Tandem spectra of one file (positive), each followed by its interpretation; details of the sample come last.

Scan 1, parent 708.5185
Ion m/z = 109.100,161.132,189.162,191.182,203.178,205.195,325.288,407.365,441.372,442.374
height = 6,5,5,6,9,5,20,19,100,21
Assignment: Ion formula probably C39H75KNO7+. This ion alone may not settle the call. Confidence 0.82. Observed at 17.8 min.
Fragment ions: 109.100 C8H13+ | 205.195 C15H25+ | 325.288 C24H37+ | 407.365 C25H52KO+

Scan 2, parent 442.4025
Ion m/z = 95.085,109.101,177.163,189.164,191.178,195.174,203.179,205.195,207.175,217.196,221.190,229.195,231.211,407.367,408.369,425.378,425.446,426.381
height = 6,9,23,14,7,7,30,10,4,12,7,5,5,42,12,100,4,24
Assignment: Ion C30H52NO+, likely [M+NH4]+ of C30H48O; structure open. A better scan would help confirm this. Confidence 0.82. Observed at 17.7 min.
Fragment ions: 95.085 C7H11+ | 109.101 C8H13+ | 195.174 C13H23O+ | 205.195 C15H25+ | 207.175 C14H23O+ | 217.196 C16H25+ | 221.190 C15H25O+ | 229.195 C17H25+ | 231.211 C17H27+ | 407.367 C30H47+ | 425.378 C30H49O+

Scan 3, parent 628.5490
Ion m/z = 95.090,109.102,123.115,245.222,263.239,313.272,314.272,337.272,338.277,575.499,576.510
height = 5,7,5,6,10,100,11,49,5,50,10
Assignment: Ion formula probably C37H74NO6+. Observed at 17.7 min.
Fragment ions: 109.102 C8H13+ | 263.239 C18H31O+ | 313.272 C19H37O3+ | 337.272 C21H37O3+ | 575.499 C37H67O4+

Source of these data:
Source: Euphorbia fiherenensis
Mass spectrometer: Maxis II q-TOF
Preparation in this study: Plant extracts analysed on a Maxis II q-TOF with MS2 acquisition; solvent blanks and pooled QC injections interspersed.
Title: Various plant parts
Accession: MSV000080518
